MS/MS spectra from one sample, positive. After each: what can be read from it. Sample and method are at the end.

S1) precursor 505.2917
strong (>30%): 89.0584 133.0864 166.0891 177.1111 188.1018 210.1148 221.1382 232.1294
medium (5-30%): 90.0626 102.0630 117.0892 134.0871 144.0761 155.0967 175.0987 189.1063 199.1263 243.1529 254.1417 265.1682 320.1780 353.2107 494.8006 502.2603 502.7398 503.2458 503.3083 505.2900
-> Small ions: 144.0761 C5H10N3O2+, 133.0864 C6H13O3+. Eluted at 3.5 min.

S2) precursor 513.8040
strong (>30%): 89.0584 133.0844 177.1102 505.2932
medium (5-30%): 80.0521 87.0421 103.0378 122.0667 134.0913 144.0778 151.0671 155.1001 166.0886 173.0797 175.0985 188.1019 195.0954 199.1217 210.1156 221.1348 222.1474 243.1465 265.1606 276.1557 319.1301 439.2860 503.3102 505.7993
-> Small ions: 103.0378 C4H7O3+. Eluted at 3.5 min.

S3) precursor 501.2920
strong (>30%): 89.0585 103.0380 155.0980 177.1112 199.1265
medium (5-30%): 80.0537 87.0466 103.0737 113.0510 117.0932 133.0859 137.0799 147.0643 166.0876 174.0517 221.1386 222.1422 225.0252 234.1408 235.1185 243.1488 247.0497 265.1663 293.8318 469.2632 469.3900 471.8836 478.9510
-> Best ion formula, uncertain: C22H45O12+. This scan alone may not settle the call. Eluted at 3.5 min.
Annotated peaks: m/z 469.2632 C21H41O11+ loss of CH4O | m/z 235.1185 C10H19O6+ | m/z 221.1386 C10H21O5+ | m/z 147.0643 C6H11O4+ | m/z 137.0799 C5H13O4+ | m/z 133.0859 C6H13O3+ | m/z 103.0380 C4H7O3+ | m/z 89.0585 C4H9O2+

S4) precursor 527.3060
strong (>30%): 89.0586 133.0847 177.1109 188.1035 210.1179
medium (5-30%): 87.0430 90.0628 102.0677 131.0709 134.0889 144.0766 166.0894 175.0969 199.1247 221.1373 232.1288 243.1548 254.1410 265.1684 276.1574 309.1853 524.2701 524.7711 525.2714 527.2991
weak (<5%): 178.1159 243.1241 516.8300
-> Best ion formula, uncertain: C24H47O12+. This scan alone may not settle the call. Eluted at 3.5 min.
Annotated peaks: m/z 527.2991 precursor | m/z 221.1373 C10H21O5+ | m/z 175.0969 C8H15O4+ | m/z 133.0847 C6H13O3+ | m/z 131.0709 C6H11O3+ | m/z 89.0586 C4H9O2+ | m/z 87.0430 C4H7O2+

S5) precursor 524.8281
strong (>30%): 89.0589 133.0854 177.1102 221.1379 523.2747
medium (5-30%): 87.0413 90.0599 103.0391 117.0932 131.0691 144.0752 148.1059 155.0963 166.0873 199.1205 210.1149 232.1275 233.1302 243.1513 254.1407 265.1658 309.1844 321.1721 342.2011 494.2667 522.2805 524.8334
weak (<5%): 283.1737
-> Small ions: 103.0391 C4H7O3+, 89.0589 C4H9O2+. Eluted at 3.5 min.

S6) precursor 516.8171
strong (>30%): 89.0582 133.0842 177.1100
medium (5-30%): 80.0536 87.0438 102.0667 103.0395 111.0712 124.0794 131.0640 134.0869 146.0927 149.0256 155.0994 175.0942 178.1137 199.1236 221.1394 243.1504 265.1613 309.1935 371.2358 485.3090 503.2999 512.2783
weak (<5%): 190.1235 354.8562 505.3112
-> Small ions: 103.0395 C4H7O3+, 87.0438 C4H7O2+. Eluted at 3.5 min.

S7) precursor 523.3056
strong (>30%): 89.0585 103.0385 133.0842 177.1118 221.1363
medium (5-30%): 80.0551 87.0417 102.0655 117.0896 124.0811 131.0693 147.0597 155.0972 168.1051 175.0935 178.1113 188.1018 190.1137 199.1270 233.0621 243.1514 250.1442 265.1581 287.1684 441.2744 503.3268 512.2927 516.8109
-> Best ion formula, uncertain: C32H43O6+. This scan alone may not settle the call. Eluted at 3.5 min.

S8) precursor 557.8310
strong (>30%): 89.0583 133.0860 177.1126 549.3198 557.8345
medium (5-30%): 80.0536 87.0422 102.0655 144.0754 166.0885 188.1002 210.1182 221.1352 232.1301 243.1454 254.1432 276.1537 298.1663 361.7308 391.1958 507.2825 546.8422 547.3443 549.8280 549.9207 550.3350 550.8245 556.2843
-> Small ions: 133.0860 C6H13O3+, 102.0655 C3H8N3O+. Eluted at 3.5 min.

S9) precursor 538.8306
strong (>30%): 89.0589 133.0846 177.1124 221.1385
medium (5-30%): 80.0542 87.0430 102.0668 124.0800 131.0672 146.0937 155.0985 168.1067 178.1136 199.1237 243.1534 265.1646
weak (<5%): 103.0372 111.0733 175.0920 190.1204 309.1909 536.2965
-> Small ions: 89.0589 C4H9O2+, 87.0430 C4H7O2+. Eluted at 3.5 min.

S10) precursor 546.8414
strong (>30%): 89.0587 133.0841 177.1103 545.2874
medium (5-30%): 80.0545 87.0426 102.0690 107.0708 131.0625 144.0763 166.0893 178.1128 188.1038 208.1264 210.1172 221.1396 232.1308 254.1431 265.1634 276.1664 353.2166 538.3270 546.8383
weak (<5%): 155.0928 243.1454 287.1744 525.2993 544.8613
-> Small ions: 107.0708 C4H11O3+, 89.0587 C4H9O2+. Eluted at 3.5 min.

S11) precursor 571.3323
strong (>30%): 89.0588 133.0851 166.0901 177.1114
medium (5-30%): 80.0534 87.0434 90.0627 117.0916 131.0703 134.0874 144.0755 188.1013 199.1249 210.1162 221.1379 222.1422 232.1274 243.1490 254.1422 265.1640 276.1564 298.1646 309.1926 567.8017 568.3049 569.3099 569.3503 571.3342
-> Best ion formula, uncertain: C26H51O13+. This ion alone may not settle the call. Eluted at 3.6 min.
Annotated peaks: m/z 571.3342 precursor | m/z 265.1640 C12H25O6+ | m/z 221.1379 C10H21O5+ | m/z 133.0851 C6H13O3+ | m/z 131.0703 C6H11O3+ | m/z 117.0916 C6H13O2+ | m/z 89.0588 C4H9O2+ | m/z 87.0434 C4H7O2+

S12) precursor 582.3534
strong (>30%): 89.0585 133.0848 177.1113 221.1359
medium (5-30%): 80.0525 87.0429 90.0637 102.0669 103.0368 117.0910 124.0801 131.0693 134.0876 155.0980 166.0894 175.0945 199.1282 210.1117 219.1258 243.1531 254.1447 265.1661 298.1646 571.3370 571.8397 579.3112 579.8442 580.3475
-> Small ions: 117.0910 C6H13O2+, 87.0429 C4H7O2+. Eluted at 3.6 min.

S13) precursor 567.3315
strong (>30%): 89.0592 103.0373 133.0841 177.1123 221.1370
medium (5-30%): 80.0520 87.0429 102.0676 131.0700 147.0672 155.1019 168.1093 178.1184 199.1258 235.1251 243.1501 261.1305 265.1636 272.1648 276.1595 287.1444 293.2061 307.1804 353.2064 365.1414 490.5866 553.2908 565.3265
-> Small ions: 89.0592 C4H9O2+, 87.0429 C4H7O2+. Eluted at 3.6 min.

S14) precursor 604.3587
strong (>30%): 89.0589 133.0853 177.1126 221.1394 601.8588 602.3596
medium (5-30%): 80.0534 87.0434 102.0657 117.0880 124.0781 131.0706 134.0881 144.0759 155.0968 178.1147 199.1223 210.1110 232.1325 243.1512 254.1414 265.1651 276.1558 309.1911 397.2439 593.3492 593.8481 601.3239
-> Small ions: 144.0759 C5H10N3O2+, 131.0706 C6H11O3+, 102.0657 C3H8N3O+, 89.0589 C4H9O2+, 87.0434 C4H7O2+. Eluted at 3.6 min.

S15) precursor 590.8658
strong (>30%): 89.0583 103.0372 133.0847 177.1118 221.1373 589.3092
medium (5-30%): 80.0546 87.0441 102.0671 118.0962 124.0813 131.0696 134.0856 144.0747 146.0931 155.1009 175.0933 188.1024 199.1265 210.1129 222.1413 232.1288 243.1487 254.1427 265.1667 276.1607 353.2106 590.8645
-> Small ions: 87.0441 C4H7O2+. Eluted at 3.6 min.

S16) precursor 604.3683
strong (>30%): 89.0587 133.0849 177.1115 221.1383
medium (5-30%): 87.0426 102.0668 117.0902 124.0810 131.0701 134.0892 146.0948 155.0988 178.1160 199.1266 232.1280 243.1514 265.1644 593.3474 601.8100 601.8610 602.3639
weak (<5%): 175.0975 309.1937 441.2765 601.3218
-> Best ion formula, uncertain: C30H54NO11+. This scan alone may not settle the call. Eluted at 3.6 min.
Annotated peaks: m/z 265.1644 C12H25O6+ | m/z 221.1383 C10H21O5+ | m/z 133.0849 C6H13O3+ | m/z 131.0701 C6H11O3+ | m/z 117.0902 C6H13O2+ | m/z 89.0587 C4H9O2+

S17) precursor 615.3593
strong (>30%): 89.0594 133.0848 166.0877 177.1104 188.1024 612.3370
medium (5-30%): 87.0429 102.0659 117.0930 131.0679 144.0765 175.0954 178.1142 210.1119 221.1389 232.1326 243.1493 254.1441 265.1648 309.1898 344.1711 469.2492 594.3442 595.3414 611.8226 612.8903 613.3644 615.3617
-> Best ion formula, uncertain: C28H55O14+. This ion alone may not settle the call. Eluted at 3.6 min.

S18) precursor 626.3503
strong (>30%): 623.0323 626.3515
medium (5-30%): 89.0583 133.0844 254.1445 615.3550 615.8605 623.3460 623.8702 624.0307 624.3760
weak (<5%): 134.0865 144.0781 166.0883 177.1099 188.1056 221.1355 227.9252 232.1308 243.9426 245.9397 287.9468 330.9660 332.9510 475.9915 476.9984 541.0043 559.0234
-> Best ion formula, uncertain: C30H53NNaO11+. This ion alone may not settle the call. Much of the strong signal is not assigned to this ion. Eluted at 3.6 min.

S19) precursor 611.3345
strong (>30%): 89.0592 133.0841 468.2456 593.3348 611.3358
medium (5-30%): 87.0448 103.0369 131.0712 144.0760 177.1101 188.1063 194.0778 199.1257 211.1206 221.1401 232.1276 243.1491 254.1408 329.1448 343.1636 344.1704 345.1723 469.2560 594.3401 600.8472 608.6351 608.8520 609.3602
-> Best ion formula, uncertain: C33H45N4O7+. The selected precursor is its M+2 isotope peak. Eluted at 3.6 min.

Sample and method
Organism: Homo sapiens
Acquired on: maXis impact HD
Study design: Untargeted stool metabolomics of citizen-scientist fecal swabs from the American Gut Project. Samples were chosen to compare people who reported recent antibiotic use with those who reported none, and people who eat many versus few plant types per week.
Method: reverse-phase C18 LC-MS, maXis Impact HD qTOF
Material: stool (fecal swab)
Extract: 90% ethanol-water
Study: American Gut Phase 1 - Metabolomics
